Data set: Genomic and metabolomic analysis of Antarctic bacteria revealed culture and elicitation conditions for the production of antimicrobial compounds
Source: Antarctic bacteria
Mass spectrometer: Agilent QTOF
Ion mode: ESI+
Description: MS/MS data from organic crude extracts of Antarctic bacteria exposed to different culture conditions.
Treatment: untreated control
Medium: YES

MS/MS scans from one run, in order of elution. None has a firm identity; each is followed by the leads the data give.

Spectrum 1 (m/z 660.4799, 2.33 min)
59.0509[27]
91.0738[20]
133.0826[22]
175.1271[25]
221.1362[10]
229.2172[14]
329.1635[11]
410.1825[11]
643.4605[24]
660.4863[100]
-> Ion formula probably C32H70NO12+. A better scan would help confirm this.

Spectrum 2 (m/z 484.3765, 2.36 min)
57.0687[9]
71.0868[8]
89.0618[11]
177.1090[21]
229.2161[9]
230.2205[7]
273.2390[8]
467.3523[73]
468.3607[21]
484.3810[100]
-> Mass differences fit NH3 to 467.3523. Low-mass fragments fit 71.0868 C5H11+, 57.0687 C4H9+.

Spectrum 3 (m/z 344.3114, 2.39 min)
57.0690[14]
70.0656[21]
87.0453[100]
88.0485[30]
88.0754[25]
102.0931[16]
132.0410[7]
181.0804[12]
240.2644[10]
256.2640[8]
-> Ion formula probably C20H42NO3+. A better scan would help confirm this.
Peaks:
256.2640 = C16H34NO+ (C4H8O2 lost)
88.0754 = C4H10NO+
87.0453 = C4H7O2+
70.0656 = C4H8N+
57.0690 = C4H9+
